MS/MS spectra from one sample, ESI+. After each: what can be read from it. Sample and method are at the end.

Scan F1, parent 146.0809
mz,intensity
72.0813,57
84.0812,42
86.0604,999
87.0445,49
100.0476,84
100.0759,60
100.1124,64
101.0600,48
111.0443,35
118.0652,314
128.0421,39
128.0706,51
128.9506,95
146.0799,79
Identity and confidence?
Tentatively 4-acetamidobutanoate, CC(=O)NCCCC(=O)O (C6H11NO3, [M+H]+). Confidence 0.63. Retention time: 4.9 min.
Ranked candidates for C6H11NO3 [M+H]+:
4-acetamidobutanoate, CC(=O)NCCCC(=O)O (0.63)
not listed (0.37)
Peak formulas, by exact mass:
72.0813 C4H10N+ (C2H2O3 lost)
84.0812 C5H10N+ (CH2O3 lost)
86.0604 C4H8NO+ (C2H4O2 lost)
87.0445 C4H7O2+ (C2H5NO lost)
100.0759 C5H10NO+ (CH2O2 lost)
101.0600 C5H9O2+ (CH3NO lost)
128.0706 C6H10NO2+ (H2O lost)
146.0799 C6H12NO3+ (precursor)

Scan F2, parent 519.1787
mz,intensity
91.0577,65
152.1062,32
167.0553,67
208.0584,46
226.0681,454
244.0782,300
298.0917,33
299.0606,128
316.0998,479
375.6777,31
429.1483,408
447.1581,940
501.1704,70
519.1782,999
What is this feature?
Likely (NAG)(NAM)-None, CC(=O)NC1C(OC2C(CO)OC(O)C(NC(C)=O)C2OC(C)C(=O)O)OC(CO)C(O)C1O (C19H32N2O13, [M+Na]+). Confidence 0.73. Retention time: 4.9 min.
Ranked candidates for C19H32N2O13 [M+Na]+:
(NAG)(NAM)-None, CC(=O)NC1C(OC2C(CO)OC(O)C(NC(C)=O)C2OC(C)C(=O)O)OC(CO)C(O)C1O (0.73)
CC(=O)NC(C=O)C(OC(C)C(=O)O)C(OC1OC(CO)C(O)C(O)C1NC(C)=O)C(O)CO (0.10)
beta-MurNAc-(1->4)-GlcpNAc, CC(=O)NC1C(O)OC(CO)C(OC2OC(CO)C(O)C(OC(C)C(=O)O)C2NC(C)=O)C1O (0.03)
not listed (0.14)
Peak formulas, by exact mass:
167.0553 C5H11O6+
208.0584 C8H11NNaO4+
226.0681 C8H13NNaO5+
244.0782 C8H15NNaO6+
299.0606 C9H15O11+
316.0998 C11H19NNaO8+
429.1483 C16H26N2NaO10+ (C3H6O3 lost)
447.1581 C16H28N2NaO11+ (C3H4O2 lost)
501.1704 C19H30N2NaO12+ (H2O lost)
519.1782 C19H32N2NaO13+ (precursor)

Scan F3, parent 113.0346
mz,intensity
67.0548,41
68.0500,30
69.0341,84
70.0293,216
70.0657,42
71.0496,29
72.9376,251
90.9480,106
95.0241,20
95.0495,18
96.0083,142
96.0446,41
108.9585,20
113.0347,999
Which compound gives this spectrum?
C4H5N2O2+; most likely C4H4N2O2 as [M+H]+. No structure assigned. Retention time: 4.9 min.

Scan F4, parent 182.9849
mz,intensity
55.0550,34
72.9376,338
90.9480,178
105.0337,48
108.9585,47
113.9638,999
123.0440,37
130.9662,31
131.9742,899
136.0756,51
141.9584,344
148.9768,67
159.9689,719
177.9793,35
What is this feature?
Reads as inorganic or metal-containing ion. Confidence 0.80. Retention time: 4.9 min.

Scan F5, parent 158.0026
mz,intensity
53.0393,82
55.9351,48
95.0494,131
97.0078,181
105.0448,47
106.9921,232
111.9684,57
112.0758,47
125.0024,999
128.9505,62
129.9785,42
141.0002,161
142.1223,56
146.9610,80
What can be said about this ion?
Formula: undetermined. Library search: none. Retention time: 4.7 min.

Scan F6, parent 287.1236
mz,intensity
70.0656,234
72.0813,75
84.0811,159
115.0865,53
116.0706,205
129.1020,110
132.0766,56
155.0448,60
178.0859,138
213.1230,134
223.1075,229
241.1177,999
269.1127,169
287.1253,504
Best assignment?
Mass differences fit H2O to 269.1127, CH2O2 to 241.1177, CH2O2 + H2O to 223.1075, C2H2O3 to 213.1230. Ranked ion formulas (unconfirmed): C12H19N2O6+, score 0.88. Top candidate: [M+H]+ of C12H18N2O6. Assuming C12H19N2O6+: fragments: 269.1127 C12H17N2O5+, 241.1177 C11H17N2O4+, 223.1075 C11H15N2O3+, 213.1230 C10H17N2O3+, 178.0859 C10H12NO2+, 155.0448 C6H7N2O3+, 129.1020 C6H13N2O+, 116.0706 C5H10NO2+, 115.0865 C5H11N2O+, 84.0811 C5H10N+, 72.0813 C4H10N+, 70.0656 C4H8N+. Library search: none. Retention time: 5.0 min.

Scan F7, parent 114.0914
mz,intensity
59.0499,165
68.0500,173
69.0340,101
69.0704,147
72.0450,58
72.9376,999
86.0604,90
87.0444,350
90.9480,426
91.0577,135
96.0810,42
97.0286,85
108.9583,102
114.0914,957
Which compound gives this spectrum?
C6H12NO+; most likely C6H11NO as [M+H]+. No structure assigned. Retention time: 4.8 min.

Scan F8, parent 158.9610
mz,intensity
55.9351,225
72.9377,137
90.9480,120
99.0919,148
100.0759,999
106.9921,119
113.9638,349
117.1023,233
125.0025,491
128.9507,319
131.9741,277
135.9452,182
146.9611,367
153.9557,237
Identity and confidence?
Reads as inorganic or metal-containing ion. Confidence 0.80. Retention time: 5.0 min.

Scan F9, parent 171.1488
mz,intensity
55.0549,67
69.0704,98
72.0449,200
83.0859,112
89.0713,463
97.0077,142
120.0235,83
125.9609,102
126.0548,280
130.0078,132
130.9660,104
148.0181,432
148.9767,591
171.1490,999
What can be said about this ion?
Best ion formula, uncertain: C9H19N2O+. Retention time: 4.9 min.

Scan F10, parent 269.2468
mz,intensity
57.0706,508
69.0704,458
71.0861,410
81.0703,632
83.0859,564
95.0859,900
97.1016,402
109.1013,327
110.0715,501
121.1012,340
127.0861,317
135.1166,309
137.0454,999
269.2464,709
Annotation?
Small ions: 110.0715 C5H8N3+, 109.1013 C8H13+, 97.1016 C7H13+, 95.0859 C7H11+, 83.0859 C6H11+, 81.0703 C6H9+. Formula: undetermined. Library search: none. Retention time: 4.8 min.

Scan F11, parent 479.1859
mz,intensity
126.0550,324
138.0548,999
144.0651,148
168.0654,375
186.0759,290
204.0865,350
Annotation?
Likely (NAG)(NAM)-None, CC(=O)NC1C(OC2C(CO)OC(O)C(NC(C)=O)C2OC(C)C(=O)O)OC(CO)C(O)C1O or a close isomer (C19H32N2O13, [M+H-H2O]+). Likely class: Organooxygen compounds. Confidence 0.82. Retention time: 4.9 min.
Ranked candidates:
(NAG)(NAM)-None, CC(=O)NC1C(OC2C(CO)OC(O)C(NC(C)=O)C2OC(C)C(=O)O)OC(CO)C(O)C1O as [M+H-H2O]+ (0.24)
(NAG)(anNAM)-None, CC(=O)NC1C(OC2C3COC(O3)C(NC(C)=O)C2OC(C)C(=O)O)OC(CO)C(O)C1O as [M+H]+ (0.07)
beta-MurNAc-(1->4)-GlcpNAc, CC(=O)NC1C(O)OC(CO)C(OC2OC(CO)C(O)C(OC(C)C(=O)O)C2NC(C)=O)C1O as [M+H-H2O]+ (0.07)
CC(=O)NC1C(OC(=O)C(C)OC2C(O)C(CO)OC(O)C2NC(C)=O)OC(CO)C(O)C1O as [M+H-H2O]+ (0.03)
not listed (0.59)
Peak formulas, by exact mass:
126.0550 C6H8NO2+
138.0548 C7H8NO2+
144.0651 C6H10NO3+
168.0654 C8H10NO3+
186.0759 C8H12NO4+
204.0865 C8H14NO5+

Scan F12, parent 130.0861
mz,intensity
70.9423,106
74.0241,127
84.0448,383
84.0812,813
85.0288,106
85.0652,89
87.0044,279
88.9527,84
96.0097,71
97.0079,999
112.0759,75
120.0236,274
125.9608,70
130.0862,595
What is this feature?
Best ion formula, uncertain: C6H12NO2+. The call may need more than this one scan. Retention time: 4.8 min.

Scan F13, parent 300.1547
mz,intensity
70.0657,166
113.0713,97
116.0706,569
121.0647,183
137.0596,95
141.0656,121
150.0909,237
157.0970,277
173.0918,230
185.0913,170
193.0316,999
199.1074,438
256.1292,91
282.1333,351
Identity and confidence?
Small ions: 173.0918 C7H13N2O3+, 157.0970 C7H13N2O2+, 150.0909 C9H12NO+, 141.0656 C6H9N2O2+, 137.0596 C8H9O2+, 121.0647 C8H9O+, 116.0706 C5H10NO2+, 113.0713 C5H9N2O+. Formula: undetermined. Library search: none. Retention time: 5.0 min.

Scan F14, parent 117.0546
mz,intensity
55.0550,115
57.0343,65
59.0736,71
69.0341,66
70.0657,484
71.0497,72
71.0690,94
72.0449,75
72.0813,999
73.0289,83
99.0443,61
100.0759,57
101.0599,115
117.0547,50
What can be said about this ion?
Small ions: 101.0599 C5H9O2+, 99.0443 C5H7O2+. Formula: undetermined. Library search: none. Retention time: 4.8 min.

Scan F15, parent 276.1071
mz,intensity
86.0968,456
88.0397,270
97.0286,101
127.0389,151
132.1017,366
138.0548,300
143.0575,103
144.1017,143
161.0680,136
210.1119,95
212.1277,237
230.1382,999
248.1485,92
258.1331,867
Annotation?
Small ions: 144.1017 C7H14NO2+, 138.0548 C7H8NO2+, 132.1017 C6H14NO2+, 127.0389 C6H7O3+, 97.0286 C5H5O2+, 88.0397 C3H6NO2+, 86.0968 C5H12N+. Formula: undetermined. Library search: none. Retention time: 4.7 min.

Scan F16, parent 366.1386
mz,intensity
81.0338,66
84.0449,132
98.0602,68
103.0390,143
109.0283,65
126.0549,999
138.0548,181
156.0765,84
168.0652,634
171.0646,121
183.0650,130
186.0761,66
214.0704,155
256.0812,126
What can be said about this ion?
C14H24NO10+; most likely C14H23NO10 as [M+H]+. No structure assigned. Confidence 0.84. Retention time: 5.0 min.
Peak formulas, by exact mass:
81.0338 C5H5O+
84.0449 C4H6NO+
98.0602 C5H8NO+
103.0390 C4H7O3+
109.0283 C6H5O2+
126.0549 C6H8NO2+
138.0548 C7H8NO2+
168.0652 C8H10NO3+
171.0646 C8H11O4+
183.0650 C9H11O4+
186.0761 C8H12NO4+
214.0704 C9H12NO5+
256.0812 C11H14NO6+

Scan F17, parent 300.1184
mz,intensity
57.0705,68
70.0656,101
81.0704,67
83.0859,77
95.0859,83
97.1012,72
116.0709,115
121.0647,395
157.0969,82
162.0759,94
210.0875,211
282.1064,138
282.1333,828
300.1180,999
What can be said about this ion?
Small ions: 162.0759 C6H12NO4+, 157.0969 C7H13N2O2+, 116.0709 C5H10NO2+, 97.1012 C7H13+, 95.0859 C7H11+, 83.0859 C6H11+. Formula: undetermined. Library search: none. Retention time: 4.9 min.

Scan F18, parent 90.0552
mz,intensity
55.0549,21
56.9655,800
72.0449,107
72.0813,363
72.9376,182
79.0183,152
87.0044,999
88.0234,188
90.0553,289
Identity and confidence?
Mass differences fit H2O to 72.0449. Formula: undetermined. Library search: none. Retention time: 4.8 min.

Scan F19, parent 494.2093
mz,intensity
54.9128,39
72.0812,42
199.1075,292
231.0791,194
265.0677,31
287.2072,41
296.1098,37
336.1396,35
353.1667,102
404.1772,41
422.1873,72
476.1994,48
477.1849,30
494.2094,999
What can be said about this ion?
Mass differences fit NH3 to 477.1849, H2O to 476.1994. Small ions: 72.0812 C4H10N+. Formula: undetermined. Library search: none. Retention time: 4.9 min.

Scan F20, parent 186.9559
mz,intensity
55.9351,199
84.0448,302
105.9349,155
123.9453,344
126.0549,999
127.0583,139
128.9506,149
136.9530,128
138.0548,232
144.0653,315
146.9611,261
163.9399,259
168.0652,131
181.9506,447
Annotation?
Probably not a sample metabolite as such: iron adduct ion, FeC4H5NO4+. Confidence 0.87. Retention time: 4.8 min.

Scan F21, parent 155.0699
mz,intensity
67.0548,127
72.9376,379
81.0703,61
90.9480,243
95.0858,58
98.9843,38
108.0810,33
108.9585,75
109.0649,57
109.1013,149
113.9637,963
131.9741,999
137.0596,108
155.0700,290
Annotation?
The ion is C8H11O3+. Much of the strong signal is not assigned to this ion. Retention time: 4.8 min.

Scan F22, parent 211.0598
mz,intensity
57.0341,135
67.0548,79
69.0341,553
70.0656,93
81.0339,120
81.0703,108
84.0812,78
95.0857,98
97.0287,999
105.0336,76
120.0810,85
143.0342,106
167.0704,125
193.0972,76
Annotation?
Best ion formula, uncertain: C10H11O5+. The call may need more than this one scan. Confidence 0.65. Retention time: 5.0 min.
Peak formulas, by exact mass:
57.0341 C3H5O+
67.0548 C5H7+
69.0341 C4H5O+
81.0339 C5H5O+
81.0703 C6H9+
95.0857 C7H11+
97.0287 C5H5O2+
105.0336 C7H5O+
143.0342 C6H7O4+ (C4H4O lost)
167.0704 C9H11O3+ (CO2 lost)

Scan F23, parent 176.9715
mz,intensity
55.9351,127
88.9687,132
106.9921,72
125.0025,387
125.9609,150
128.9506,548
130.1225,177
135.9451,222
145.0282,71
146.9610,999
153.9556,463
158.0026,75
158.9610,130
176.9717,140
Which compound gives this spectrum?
Reads as inorganic or metal-containing ion. Confidence 0.80. Retention time: 4.8 min.

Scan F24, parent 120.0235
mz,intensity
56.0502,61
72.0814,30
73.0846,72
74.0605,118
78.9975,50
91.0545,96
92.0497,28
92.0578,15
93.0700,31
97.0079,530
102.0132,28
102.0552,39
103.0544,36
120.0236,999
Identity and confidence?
Formula: undetermined. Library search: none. Retention time: 4.8 min.

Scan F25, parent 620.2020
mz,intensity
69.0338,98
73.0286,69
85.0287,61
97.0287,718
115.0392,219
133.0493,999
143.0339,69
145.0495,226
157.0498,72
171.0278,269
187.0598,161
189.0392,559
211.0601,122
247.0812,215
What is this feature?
C22H38NO19+; most likely C22H34O19 as [M+NH4]+. No structure assigned. Confidence 0.85. Retention time: 5.0 min.
Ranked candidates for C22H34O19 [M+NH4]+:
Ribocitrin, O=C(O)CCC(CC(=O)O)(OC1OC(CO)C(OC2OC(CO)C(O)C2OC2OC(CO)C(O)C2O)C1O)C(=O)O (0.43)
O=C(O)CCC(CC(=O)O)(OC1OC(CO)C(OC2OC(CO)C(O)C2O)C1OC1OC(CO)C(O)C1O)C(=O)O (0.11)
not listed (0.46)
Peak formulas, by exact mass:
69.0338 C4H5O+
73.0286 C3H5O2+
85.0287 C4H5O2+
97.0287 C5H5O2+
115.0392 C5H7O3+
133.0493 C5H9O4+
143.0339 C6H7O4+
145.0495 C6H9O4+
157.0498 C7H9O4+
171.0278 C7H7O5+
187.0598 C8H11O5+
189.0392 C7H9O6+
211.0601 C10H11O5+
247.0812 C10H15O7+

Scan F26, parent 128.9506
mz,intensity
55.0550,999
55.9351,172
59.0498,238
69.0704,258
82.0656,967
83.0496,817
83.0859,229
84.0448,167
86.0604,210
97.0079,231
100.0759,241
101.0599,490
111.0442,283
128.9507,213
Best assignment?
Formula: undetermined. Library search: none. Retention time: 4.8 min.

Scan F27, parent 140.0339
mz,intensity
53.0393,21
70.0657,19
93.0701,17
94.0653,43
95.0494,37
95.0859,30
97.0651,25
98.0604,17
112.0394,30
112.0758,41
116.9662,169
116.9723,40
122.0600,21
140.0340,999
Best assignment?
C6H6NO3+; most likely C6H5NO3 as [M+H]+. No structure assigned. Retention time: 5.0 min.

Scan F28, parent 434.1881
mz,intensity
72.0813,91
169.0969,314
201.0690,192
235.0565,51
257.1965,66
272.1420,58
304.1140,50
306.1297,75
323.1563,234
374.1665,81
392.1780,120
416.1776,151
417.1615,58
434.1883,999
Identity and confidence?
Mass differences fit NH3 to 417.1615, H2O to 416.1776, C2H2O to 392.1780. Small ions: 169.0969 C8H13N2O2+. Ranked ion formulas (unconfirmed): C17H32N5O4S2+, score 0.15. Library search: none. Retention time: 4.8 min.

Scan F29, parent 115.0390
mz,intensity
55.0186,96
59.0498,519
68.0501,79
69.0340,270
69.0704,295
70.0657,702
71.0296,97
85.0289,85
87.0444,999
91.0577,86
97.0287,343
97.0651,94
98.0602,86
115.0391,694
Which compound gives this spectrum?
Mass differences fit H2O to 97.0287, CO to 87.0444, CH2O2 to 69.0340. Small ions: 97.0287 C5H5O2+, 87.0444 C4H7O2+, 85.0289 C4H5O2+. Formula: undetermined. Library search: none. Retention time: 5.0 min.

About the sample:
Sample origin: Mus musculus
Study design: Study of the effect of hyperoside (hyperin) on lipid metabolism in high-fat diet fed mice, using a multi-omics strategy including metabolomics, transcriptomics and gut flora analysis.
Treatment: high-fat diet
Title: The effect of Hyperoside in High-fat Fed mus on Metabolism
Tags: hyperin, intestinal flora, transcriptomics, metabolomics
